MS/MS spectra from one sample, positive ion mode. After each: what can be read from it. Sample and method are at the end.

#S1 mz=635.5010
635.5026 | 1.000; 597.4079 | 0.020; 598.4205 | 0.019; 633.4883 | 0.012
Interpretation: Ion formula probably C37H70NaO6+. What was isolated is the M+2 isotope of that ion. Retention 9.5 min.

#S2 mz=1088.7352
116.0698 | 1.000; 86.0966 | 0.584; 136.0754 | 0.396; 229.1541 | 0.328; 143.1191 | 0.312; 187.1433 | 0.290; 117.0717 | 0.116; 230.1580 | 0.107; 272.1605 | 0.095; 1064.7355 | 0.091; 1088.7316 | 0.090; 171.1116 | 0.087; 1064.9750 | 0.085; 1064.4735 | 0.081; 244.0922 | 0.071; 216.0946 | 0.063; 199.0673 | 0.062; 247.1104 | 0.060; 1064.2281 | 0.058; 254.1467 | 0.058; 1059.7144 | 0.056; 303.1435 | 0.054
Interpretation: Fragments with one fitting formula: 116.0698 C5H10NO2+, 86.0966 C5H12N+. Commonly read as 86.0966 (leucine or isoleucine immonium), though other structures fit. No formula scored well. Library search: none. Retention 5.4 min.

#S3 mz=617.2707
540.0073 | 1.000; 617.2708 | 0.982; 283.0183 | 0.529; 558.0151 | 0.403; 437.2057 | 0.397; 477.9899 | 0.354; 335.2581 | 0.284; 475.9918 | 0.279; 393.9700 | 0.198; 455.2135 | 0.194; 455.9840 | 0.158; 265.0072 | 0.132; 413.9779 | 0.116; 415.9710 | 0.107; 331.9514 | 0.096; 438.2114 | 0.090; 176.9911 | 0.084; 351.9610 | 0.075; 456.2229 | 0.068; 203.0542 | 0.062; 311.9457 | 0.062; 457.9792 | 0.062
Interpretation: The ion is C27H47NaO12P+. Much of the strong signal is not assigned to this ion. Retention 6.3 min.

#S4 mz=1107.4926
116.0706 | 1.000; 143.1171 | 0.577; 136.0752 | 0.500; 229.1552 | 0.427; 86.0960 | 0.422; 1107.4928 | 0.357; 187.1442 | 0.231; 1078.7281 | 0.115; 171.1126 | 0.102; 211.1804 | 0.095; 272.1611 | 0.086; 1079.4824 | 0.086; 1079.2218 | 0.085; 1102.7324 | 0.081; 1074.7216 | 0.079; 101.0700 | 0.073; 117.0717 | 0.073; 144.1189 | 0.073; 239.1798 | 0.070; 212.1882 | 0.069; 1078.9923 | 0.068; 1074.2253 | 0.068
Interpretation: Fragments with one fitting formula: 116.0706 C5H10NO2+, 101.0700 C4H9N2O+, 86.0960 C5H12N+. Commonly read as 86.0960 (leucine or isoleucine immonium), though other structures fit. No formula scored well. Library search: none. Retention 5.3 min.

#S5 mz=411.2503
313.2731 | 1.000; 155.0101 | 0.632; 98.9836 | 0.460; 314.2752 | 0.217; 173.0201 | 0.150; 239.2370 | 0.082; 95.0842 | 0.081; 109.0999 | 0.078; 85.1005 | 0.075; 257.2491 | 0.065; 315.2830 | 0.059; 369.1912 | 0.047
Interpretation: Probably LPA 16:0, C19H39O7P, as [M+H]+. Confidence 0.78. Retention 7.4 min.
Assigned peaks: 85.1005 C6H13+; 95.0842 C7H11+; 98.9836 H4O4P+; 109.0999 C8H13+; 155.0101 C3H8O5P+; 173.0201 C3H10O6P+; 239.2370 C16H31O+; 313.2731 C19H37O3+ (H3PO4 lost)

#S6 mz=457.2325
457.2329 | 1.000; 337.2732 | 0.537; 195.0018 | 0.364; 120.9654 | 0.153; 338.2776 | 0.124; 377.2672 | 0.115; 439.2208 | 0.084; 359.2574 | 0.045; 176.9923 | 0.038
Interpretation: The ion is C21H39NaO7P+. Retention 7.1 min.

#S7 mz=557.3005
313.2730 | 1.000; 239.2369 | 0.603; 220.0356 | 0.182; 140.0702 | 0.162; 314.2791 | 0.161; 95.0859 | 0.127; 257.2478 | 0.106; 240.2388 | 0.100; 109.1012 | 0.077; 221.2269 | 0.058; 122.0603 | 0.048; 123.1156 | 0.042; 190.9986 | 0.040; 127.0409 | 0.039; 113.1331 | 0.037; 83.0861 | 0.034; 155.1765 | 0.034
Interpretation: Tentatively the lipid SQMG 16:0 (C25H48O11S, [M+H]+). Confidence 0.64. Retention 6.9 min.
Assigned peaks: 95.0859 C7H11+; 109.1012 C8H13+; 123.1156 C9H15+; 220.0356 C11H8O5+•; 221.2269 C16H29+; 239.2369 C16H31O+; 257.2478 C16H33O2+; 313.2730 C19H37O3+

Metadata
Source given for the study: food metagenome
Instrument: maXis
Study design: Food and beverage samples from Italy, including plants, insects, dairy and processed foods, were profiled by untargeted LC-MS/MS after ethanol-water extraction. The design is a survey of many food types, with no treatment groups.
Method: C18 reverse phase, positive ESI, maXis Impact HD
Extract: ethanol-water (19:1)
Data set: GFOP - Food - Italy - Italy plate2
Accession: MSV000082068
